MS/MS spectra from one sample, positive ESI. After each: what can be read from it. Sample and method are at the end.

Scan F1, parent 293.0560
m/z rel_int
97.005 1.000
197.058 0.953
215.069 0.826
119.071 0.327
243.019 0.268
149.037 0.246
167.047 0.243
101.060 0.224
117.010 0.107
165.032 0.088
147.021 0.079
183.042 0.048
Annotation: Tentative composition C7H19O8P2+. This ion alone may not settle the call. Estimated probability 0.66. tR 2.4 min.
Assigned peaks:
  97.005: CH6O3P+ loss of C6H13O5P
  101.060: C5H9O2+ loss of C2H10O6P2
  119.071: C5H11O3+ loss of C2H8O5P2
  147.021: C5H8O3P+ loss of C2H11O5P
  149.037: C5H10O3P+ loss of C2H9O5P
  165.032: C5H10O4P+ loss of C2H9O4P
  167.047: C5H12O4P+ loss of C2H7O4P
  183.042: C5H12O5P+ loss of C2H7O3P
  197.058: C6H14O5P+ loss of CH5O3P
  243.019: C6H13O6P2+ loss of CH6O2

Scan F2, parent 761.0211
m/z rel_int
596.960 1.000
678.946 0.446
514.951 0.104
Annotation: Likely salt cluster ion: C18H27O18Na10+. This scan alone may not settle the call. Estimated probability 0.84. tR 2.7 min.

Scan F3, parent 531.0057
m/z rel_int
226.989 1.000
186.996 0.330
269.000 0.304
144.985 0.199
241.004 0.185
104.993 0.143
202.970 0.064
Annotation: Reads as inorganic or metal-containing ion. This scan alone may not settle the call. Estimated probability 0.78. tR 2.7 min.

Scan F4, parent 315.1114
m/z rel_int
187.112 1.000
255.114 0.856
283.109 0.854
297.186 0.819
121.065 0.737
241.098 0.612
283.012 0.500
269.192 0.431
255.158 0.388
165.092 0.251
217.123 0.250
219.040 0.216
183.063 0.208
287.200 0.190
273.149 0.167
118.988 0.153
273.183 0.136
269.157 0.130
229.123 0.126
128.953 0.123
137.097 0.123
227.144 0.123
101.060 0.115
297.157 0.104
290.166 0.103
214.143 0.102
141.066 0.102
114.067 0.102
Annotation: Fragments with one fitting formula: 141.066 C6H9N2O2+, 121.065 C8H9O+, 101.060 C5H9O2+. tR 3.0 min.

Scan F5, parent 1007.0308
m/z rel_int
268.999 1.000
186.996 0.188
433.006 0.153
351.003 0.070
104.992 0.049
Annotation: Likely salt cluster ion: C24H36O24Na13+. Estimated probability 0.54. tR 2.7 min.

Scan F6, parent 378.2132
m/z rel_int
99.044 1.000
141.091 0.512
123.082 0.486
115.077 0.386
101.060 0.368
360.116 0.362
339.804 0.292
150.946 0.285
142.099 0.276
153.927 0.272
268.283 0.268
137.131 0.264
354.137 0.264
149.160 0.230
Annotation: Tentative composition C17H32NO8+. This scan alone may not settle the call. tR 2.0 min.

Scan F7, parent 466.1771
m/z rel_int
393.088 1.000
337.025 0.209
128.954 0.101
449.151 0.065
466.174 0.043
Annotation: Ranked ion formulas (unconfirmed): C28H24N3O4+ (score 0.87, explains 57%). If C28H24N3O4+: peaks explained: 449.151 C28H21N2O4+, 393.088 C24H13N2O4+. tR 2.9 min.

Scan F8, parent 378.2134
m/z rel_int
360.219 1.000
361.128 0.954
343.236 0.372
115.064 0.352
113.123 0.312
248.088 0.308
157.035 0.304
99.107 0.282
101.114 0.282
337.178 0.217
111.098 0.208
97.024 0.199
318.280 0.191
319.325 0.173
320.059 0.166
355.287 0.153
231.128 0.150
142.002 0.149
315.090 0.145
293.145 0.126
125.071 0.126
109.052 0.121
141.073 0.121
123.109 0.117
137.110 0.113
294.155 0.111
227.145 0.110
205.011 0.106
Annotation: Tentative composition C17H32NO8+. This scan alone may not settle the call. Some main peaks are unassigned, so the spectrum may be mixed. tR 1.8 min.

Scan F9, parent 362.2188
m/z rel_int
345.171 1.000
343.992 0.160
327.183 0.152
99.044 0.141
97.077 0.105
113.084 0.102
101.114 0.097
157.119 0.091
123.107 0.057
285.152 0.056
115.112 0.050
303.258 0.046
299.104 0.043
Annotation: Tentative composition C17H32NO7+. This scan alone may not settle the call. Some main peaks are unassigned, so the spectrum may be mixed. tR 2.0 min.

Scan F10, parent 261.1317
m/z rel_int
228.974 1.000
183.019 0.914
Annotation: Composition C10H22NaO6+; not identified further. This ion alone may not settle the call. Some main peaks are unassigned, so the spectrum may be mixed. tR 2.5 min.

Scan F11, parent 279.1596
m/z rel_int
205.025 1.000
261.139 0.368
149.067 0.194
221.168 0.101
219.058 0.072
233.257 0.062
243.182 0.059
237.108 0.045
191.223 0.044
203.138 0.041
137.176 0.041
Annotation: Composition C16H23O4+; not identified further. This scan alone may not settle the call. Some main peaks are unassigned, so the spectrum may be mixed. tR 1.9 min.

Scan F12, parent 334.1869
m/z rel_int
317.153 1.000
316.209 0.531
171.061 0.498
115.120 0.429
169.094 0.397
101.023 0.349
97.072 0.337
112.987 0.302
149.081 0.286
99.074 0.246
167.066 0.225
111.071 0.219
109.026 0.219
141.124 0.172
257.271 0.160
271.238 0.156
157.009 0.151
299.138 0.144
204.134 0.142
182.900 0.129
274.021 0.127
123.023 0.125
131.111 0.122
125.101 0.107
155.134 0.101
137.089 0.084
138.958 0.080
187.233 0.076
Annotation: Fragments with one fitting formula: 101.023 C4H5O3+. tR 1.9 min.

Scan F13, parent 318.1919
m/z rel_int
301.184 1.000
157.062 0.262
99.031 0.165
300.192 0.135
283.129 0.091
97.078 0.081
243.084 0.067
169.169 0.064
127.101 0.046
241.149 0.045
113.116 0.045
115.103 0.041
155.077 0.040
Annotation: Composition C15H28NO6+; not identified further. This scan alone may not settle the call. Some main peaks are unassigned, so the spectrum may be mixed. tR 2.0 min.

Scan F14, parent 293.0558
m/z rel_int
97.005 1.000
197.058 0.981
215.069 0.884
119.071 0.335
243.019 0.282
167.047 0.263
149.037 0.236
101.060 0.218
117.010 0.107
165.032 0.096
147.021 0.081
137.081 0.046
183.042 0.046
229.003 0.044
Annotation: Fragments with one fitting formula: 119.071 C5H11O3+, 101.060 C5H9O2+. Ranked ion formulas (unconfirmed): C7H19O8P2+ (score 0.34, explains 97%); C12H15NaO5P+ (score 0.11, explains 99%). tR 2.3 min.

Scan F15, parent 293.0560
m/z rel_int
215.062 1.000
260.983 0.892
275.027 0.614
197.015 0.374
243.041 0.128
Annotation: Tentative composition C7H19O8P2+. This ion alone may not settle the call. Some main peaks are unassigned, so the spectrum may be mixed. tR 2.5 min.

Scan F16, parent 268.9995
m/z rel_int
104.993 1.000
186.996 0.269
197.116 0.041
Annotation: Likely salt cluster ion: C6H9O6Na4+. Estimated probability 0.97. tR 2.9 min.

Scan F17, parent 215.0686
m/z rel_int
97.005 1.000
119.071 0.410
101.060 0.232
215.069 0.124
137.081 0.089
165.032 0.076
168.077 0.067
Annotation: Tentative composition C6H16O6P+. Likely class: Organic phosphonic acids and derivatives. Estimated probability 0.68. tR 2.3 min.
Assigned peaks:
  97.005: CH6O3P+ loss of C5H10O3
  101.060: C5H9O2+ loss of CH7O4P
  119.071: C5H11O3+ loss of CH5O3P
  165.032: C5H10O4P+ loss of CH6O2
  215.069: C6H16O6P+ precursor

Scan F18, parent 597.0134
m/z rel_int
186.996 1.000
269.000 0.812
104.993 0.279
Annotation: Likely salt cluster ion: C14H21O14Na8+. Estimated probability 0.94. tR 2.8 min.

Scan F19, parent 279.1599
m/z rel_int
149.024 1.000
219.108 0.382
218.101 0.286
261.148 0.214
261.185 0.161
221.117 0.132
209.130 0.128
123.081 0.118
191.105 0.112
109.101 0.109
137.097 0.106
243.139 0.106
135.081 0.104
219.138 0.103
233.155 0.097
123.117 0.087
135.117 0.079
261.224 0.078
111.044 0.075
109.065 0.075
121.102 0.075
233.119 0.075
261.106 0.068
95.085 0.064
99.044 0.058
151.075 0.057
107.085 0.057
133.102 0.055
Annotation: Likely formula C16H22O4 ([M+H]+, ion C16H23O4+). Likely class: Benzene and substituted derivatives. Estimated probability 0.74. tR 3.1 min.
Structure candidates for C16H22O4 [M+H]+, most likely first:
  0.08 Dibutyl phthalate, CCCCOC(=O)c1ccccc1C(=O)OCCCC
  0.04 Octyl hydrogen phthalate, CCCCCCCCOC(=O)c1ccccc1C(=O)O
  0.88 something else
Assigned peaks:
  95.085: C7H11+ loss of C9H12O4
  99.044: C5H7O2+ loss of C11H16O2
  107.085: C8H11+ loss of C8H12O4
  109.065: C7H9O+ loss of C9H14O3
  109.101: C8H13+ loss of C8H10O4
  111.044: C6H7O2+ loss of C10H16O2
  121.102: C9H13+ loss of C7H10O4
  123.081: C8H11O+ loss of C8H12O3
  123.117: C9H15+ loss of C7H8O4
  133.102: C10H13+ loss of C6H10O4
  135.081: C9H11O+ loss of C7H12O3
  135.117: C10H15+ loss of C6H8O4
  137.097: C9H13O+ loss of C7H10O3
  149.024: C8H5O3+ loss of C8H18O
  151.075: C9H11O2+ loss of C7H12O2
  219.138: C14H19O2+ loss of C2H4O2
  221.117: C13H17O3+ loss of C3H6O
  261.148: C16H21O3+ loss of H2O

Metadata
Species: Homo sapiens
Mass spectrometer: LTQ Velos ETD
Preparation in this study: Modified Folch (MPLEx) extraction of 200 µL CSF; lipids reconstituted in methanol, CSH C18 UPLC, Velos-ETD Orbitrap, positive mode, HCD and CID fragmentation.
Clinical group: reference population (no known metabolic disease)
Method: lipidomics LC-MS/MS positive mode
Material: cerebrospinal fluid
Data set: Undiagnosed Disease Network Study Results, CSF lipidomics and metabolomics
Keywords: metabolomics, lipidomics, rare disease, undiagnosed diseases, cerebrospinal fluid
